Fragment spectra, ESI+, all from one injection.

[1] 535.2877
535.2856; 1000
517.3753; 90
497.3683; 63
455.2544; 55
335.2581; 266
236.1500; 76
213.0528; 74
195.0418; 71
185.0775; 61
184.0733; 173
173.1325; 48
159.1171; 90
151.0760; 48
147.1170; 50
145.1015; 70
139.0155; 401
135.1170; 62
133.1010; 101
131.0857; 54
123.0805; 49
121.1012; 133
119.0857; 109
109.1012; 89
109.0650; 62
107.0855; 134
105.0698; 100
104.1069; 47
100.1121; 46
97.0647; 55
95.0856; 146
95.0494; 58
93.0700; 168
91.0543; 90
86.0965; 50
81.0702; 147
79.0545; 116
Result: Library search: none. Formula: undetermined. Small ions: 173.1325 C13H17+, 159.1171 C12H15+, 147.1170 C11H15+, 145.1015 C11H13+, 135.1170 C10H15+, 133.1010 C10H13+, 131.0857 C10H11+, 123.0805 C8H11O+, 121.1012 C9H13+, 119.0857 C9H11+, 109.1012 C8H13+, 109.0650 C7H9O+, 107.0855 C8H11+, 105.0698 C8H9+, 104.1069 C5H14NO+, 100.1121 C6H14N+, 97.0647 C6H9O+, 95.0856 C7H11+, 95.0494 C6H7O+, 93.0700 C7H9+, 91.0543 C7H7+, 86.0965 C5H12N+, 81.0702 C6H9+, 79.0545 C6H7+. Elutes at 579 s.

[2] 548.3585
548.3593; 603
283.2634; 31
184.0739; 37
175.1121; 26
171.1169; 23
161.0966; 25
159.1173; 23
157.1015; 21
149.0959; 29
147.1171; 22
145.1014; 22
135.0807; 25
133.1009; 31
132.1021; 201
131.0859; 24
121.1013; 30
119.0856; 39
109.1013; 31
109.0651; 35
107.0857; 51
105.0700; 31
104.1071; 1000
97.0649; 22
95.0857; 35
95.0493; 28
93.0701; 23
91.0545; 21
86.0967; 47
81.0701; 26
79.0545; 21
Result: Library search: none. Candidate ion formulas, none certain: C31H50NO7+, score 0.87. Assuming C31H50NO7+: assigned ions: 132.1021 C6H14NO2+, 107.0857 C8H11+, 104.1071 C5H14NO+, 86.0967 C5H12N+. Elutes at 580 s.

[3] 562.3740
562.3744; 732 C32H52NO7+ precursor
178.1075; 56 C7H16NO4+
132.1021; 216 C6H14NO2+
104.1071; 1000 C5H14NO+
86.0966; 39
Result: Best ion formula, uncertain: C32H52NO7+. Elutes at 582 s.

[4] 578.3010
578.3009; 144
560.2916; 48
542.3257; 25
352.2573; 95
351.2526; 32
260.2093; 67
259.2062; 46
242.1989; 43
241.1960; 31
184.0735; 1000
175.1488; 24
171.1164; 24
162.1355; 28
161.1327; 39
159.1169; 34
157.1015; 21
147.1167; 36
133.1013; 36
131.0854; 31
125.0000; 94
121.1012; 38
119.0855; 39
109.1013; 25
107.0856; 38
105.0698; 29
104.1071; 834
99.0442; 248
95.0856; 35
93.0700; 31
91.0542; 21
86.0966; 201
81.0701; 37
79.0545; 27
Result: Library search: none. Formula: undetermined. Small ions: 104.1071 C5H14NO+, 99.0442 C5H7O2+, 86.0966 C5H12N+. Elutes at 584 s.

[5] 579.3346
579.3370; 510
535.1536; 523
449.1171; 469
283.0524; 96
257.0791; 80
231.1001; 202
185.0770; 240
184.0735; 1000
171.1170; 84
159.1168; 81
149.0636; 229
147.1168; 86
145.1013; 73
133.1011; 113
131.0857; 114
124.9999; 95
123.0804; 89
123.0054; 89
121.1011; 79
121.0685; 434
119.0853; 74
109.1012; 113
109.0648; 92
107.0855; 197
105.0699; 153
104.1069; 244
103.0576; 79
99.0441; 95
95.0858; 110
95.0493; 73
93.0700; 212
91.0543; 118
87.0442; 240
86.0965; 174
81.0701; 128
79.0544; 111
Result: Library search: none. Formula: undetermined. Small ions: 171.1170 C13H15+, 159.1168 C12H15+, 147.1168 C11H15+, 145.1013 C11H13+, 133.1011 C10H13+, 131.0857 C10H11+, 123.0804 C8H11O+, 121.1011 C9H13+, 119.0853 C9H11+, 109.1012 C8H13+, 109.0648 C7H9O+, 107.0855 C8H11+, 105.0699 C8H9+, 104.1069 C5H14NO+, 99.0441 C5H7O2+, 95.0858 C7H11+, 95.0493 C6H7O+, 93.0700 C7H9+, 91.0543 C7H7+, 87.0442 C4H7O2+, 86.0965 C5H12N+, 81.0701 C6H9+, 79.0544 C6H7+. Elutes at 587 s.

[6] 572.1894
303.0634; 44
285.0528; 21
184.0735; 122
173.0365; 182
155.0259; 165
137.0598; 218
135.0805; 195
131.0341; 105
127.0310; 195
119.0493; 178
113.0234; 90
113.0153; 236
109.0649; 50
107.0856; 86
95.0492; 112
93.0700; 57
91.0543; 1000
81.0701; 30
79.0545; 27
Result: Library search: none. Candidate ion formulas, none certain: C25H35NO12P+, score 0.32. Small ions: 137.0598 C8H9O2+, 135.0805 C9H11O+, 131.0341 C5H7O4+, 113.0234 C5H5O3+, 107.0856 C8H11+, 95.0492 C6H7O+, 93.0700 C7H9+, 91.0543 C7H7+. Elutes at 587 s.

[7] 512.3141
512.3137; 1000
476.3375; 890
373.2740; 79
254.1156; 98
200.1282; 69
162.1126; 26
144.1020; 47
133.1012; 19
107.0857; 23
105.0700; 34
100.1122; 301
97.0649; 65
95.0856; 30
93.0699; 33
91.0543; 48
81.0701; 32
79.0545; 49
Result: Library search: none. Formula: undetermined. Neutral losses: HCl to 476.3375. Small ions: 144.1020 C7H14NO2+, 100.1122 C6H14N+, 97.0649 C6H9O+, 91.0543 C7H7+, 79.0545 C6H7+. Elutes at 587 s.

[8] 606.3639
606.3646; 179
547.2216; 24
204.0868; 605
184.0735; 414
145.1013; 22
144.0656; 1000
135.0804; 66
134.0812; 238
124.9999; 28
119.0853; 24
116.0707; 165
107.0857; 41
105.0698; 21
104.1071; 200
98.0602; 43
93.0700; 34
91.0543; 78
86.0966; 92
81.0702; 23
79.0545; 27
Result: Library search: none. Candidate ion formulas, none certain: C33H52NO9+, score 0.80. Assuming C33H52NO9+: fragments: 204.0868 C8H14NO5+, 135.0804 C9H11O+, 107.0857 C8H11+, 91.0543 C7H7+. Elutes at 589 s.

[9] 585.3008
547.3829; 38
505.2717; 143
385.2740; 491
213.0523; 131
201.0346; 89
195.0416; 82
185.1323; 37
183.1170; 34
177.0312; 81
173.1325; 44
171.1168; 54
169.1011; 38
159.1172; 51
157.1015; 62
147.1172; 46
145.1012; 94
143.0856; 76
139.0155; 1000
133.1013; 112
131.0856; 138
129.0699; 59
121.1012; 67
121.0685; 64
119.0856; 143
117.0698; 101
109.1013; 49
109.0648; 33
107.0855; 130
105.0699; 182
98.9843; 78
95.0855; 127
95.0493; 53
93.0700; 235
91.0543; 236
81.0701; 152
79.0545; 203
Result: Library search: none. Formula: undetermined. Small ions: 171.1168 C13H15+, 159.1172 C12H15+, 157.1015 C12H13+, 145.1012 C11H13+, 143.0856 C11H11+, 133.1013 C10H13+, 131.0856 C10H11+, 129.0699 C10H9+, 121.1012 C9H13+, 119.0856 C9H11+, 117.0698 C9H9+, 107.0855 C8H11+, 105.0699 C8H9+, 95.0855 C7H11+, 95.0493 C6H7O+, 93.0700 C7H9+, 91.0543 C7H7+, 81.0701 C6H9+, 79.0545 C6H7+. Elutes at 591 s.

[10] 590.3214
590.3205; 77 C30H50NNaO7P+ precursor
531.2482; 429 C27H41NaO7P+ (C3H9N lost)
407.2568; 38
184.0737; 137
161.0961; 23
159.1165; 22
159.0810; 22
151.1120; 22
149.0961; 30
146.9818; 142 C2H5NaO4P+
145.1014; 43 C11H13+
144.0656; 22
137.0963; 22
135.0805; 25
133.1011; 41 C10H13+
131.0855; 22
125.0001; 23
123.0803; 29
121.1014; 31
121.0648; 24
119.0856; 42 C9H11+
117.0698; 22
111.0442; 21
109.1014; 30
109.0647; 28
107.0855; 66 C8H11+
105.0699; 40 C8H9+
104.1071; 1000 C5H14NO+
95.0857; 42 C7H11+
95.0492; 32
93.0700; 40
91.0543; 41 C7H7+
89.0600; 26
86.0966; 144 C5H12N+
81.0700; 36
79.0546; 26
Result: Tentatively the lipid LPC 22:6 (C30H50NO7P, [M+Na]+). Elutes at 591 s.

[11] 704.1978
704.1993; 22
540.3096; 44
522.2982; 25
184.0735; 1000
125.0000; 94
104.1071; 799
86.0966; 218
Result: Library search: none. Formula: undetermined. Small ions: 104.1071 C5H14NO+, 86.0966 C5H12N+. Elutes at 593 s.

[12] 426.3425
409.3162; 204 C21H45O7+ (NH3 lost)
307.2632; 27
283.1753; 176 C12H27O7+
259.2271; 38
239.1490; 24
215.2008; 72 C13H27O2+
195.1229; 27
177.1123; 156 C8H17O4+
171.1743; 20
133.0860; 537 C6H13O3+
127.1482; 25
117.0911; 29
89.0598; 1000 C4H9O2+
87.0443; 24
85.1013; 185 C6H13+
Result: Tentatively CCCCCCCCCOCCOCCOCCOCCOCCOCCO (C21H44O7, [M+NH4]+). Elutes at 593 s.
Possible structures for C21H44O7 [M+NH4]+ (probability): CCCCCCCCCOCCOCCOCCOCCOCCOCCO (66%); not listed (34%)

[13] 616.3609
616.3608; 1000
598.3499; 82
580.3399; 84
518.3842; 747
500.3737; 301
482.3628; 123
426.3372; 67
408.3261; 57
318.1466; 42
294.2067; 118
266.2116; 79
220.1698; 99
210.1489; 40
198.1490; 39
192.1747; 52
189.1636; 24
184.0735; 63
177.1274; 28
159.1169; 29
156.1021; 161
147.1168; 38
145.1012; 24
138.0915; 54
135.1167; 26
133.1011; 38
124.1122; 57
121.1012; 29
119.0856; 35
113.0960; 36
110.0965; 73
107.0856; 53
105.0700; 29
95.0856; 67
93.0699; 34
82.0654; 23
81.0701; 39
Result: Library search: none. Candidate ion formulas, none certain: C33H55KNO7+, score 0.27. Neutral losses: H2O to 598.3499, 2 H2O to 580.3399, H3PO4 to 518.3842. Small ions: 156.1021 C8H14NO2+, 147.1168 C11H15+, 138.0915 C8H12NO+, 133.1011 C10H13+, 124.1122 C8H14N+, 110.0965 C7H12N+, 107.0856 C8H11+, 95.0856 C7H11+, 81.0701 C6H9+. Elutes at 593 s.

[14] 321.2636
321.2650; 71 C17H37O5+ precursor
303.2330; 28
303.1968; 25
289.1805; 30
219.1383; 112
195.1229; 231 C8H19O5+
191.1431; 40
177.1124; 63
151.0967; 62 C6H15O4+
133.0860; 391
119.0856; 22
109.1015; 28
107.0857; 29
107.0703; 51 C4H11O3+
97.0286; 31
95.0857; 33
93.0702; 21
89.0598; 1000
85.1014; 170 C6H13+
Result: Tentatively 2-[2-[2-(2-nonoxyethoxy)ethoxy]ethoxy]ethanol, CCCCCCCCCOCCOCCOCCOCCO or a related isomer (C17H36O5, [M+H]+). Elutes at 594 s.
Possible structures for C17H36O5 [M+H]+ (probability): 2-[2-[2-(2-nonoxyethoxy)ethoxy]ethoxy]ethanol, CCCCCCCCCOCCOCCOCCOCCO (20%); not listed (80%)

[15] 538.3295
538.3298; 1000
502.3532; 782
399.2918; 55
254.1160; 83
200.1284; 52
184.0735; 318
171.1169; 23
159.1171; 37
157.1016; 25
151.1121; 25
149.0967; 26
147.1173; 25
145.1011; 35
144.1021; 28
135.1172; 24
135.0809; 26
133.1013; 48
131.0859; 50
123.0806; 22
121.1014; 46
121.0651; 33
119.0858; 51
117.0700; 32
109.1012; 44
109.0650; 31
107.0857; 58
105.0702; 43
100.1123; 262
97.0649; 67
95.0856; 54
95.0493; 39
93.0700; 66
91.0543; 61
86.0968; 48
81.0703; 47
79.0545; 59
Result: Best ion formula, uncertain: C29H49NO6P+. This ion alone may not settle the call. Elutes at 597 s.

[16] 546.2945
303.2533; 133 C17H35O4+
285.2427; 1000 C17H33O3+
229.2166; 62 C14H29O2+
211.2059; 240 C14H27O+
191.0011; 24
137.1326; 36
123.1169; 66 C9H15+
111.1169; 53 C8H15+
109.1013; 103 C8H13+
97.1013; 60 C7H13+
95.0856; 167 C7H11+
85.1014; 81 C6H13+
83.0857; 36
81.0701; 81 C6H9+
Result: Tentatively the lipid SQMG 14:0 (C23H44O11S, [M+NH4]+). Elutes at 599 s.

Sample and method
Source given for the study: Ocean Environmental Samples
Mass spectrometer: Q Exactive
This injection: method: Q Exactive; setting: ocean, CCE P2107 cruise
Title: 220420 CCEP2107JA EnvMetabOrbi
